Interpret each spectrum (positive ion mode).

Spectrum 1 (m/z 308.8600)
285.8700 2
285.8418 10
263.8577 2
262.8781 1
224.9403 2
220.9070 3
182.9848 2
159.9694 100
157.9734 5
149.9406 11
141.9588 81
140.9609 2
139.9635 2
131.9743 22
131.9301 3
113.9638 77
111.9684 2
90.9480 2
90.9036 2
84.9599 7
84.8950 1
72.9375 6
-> Likely inorganic or metal-containing ion. Retention time: 507 s.

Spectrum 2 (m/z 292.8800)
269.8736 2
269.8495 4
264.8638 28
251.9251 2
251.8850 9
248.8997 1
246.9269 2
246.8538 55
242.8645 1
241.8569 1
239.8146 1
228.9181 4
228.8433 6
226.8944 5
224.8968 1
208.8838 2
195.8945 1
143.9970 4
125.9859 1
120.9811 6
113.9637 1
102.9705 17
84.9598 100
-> Likely inorganic or metal-containing ion. Retention time: 508 s.

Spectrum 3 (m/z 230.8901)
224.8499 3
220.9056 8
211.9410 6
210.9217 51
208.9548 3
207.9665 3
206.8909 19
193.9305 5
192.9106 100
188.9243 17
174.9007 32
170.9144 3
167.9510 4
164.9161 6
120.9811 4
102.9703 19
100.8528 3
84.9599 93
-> Likely inorganic or metal-containing ion. Retention time: 508 s.

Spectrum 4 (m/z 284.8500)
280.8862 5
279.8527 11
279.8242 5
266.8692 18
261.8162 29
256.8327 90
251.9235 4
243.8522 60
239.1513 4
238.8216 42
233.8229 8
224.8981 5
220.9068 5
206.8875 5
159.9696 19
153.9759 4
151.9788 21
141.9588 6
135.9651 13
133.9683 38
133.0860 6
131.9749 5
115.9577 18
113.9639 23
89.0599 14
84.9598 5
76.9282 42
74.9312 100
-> Likely inorganic or metal-containing ion. Retention time: 509 s.

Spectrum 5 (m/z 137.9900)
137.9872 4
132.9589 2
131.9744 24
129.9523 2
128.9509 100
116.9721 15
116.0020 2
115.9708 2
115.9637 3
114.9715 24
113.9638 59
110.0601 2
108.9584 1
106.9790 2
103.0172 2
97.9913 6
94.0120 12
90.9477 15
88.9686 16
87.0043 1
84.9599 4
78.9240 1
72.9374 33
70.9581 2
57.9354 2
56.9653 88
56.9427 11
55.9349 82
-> Likely inorganic or metal-containing ion. Retention time: 510 s.

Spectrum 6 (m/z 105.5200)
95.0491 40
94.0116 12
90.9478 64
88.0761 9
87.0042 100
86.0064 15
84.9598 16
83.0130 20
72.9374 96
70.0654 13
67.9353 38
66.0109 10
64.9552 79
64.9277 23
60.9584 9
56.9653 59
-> Unknown. Retention time: 510 s.

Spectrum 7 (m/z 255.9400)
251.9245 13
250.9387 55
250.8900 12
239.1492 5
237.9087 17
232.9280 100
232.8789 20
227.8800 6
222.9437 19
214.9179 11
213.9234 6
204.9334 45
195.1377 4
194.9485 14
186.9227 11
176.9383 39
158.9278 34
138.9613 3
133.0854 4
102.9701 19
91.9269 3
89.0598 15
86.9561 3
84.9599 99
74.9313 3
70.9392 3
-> Likely inorganic or metal-containing ion. Retention time: 511 s.

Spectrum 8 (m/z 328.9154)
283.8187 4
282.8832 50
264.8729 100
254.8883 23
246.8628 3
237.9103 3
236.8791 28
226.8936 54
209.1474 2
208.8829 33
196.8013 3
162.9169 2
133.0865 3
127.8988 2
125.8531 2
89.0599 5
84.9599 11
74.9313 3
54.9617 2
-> Likely inorganic or metal-containing ion. Retention time: 511 s.

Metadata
Instrument: Q Exactive
Study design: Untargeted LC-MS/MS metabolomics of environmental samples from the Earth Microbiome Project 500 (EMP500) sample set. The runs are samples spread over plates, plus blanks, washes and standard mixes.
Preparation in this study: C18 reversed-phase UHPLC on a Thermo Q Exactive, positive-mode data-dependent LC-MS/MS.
Run type: standard
Material: standard mix
Method: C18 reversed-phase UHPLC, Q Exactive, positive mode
Title: EMP 500 Metabolomics
Accession: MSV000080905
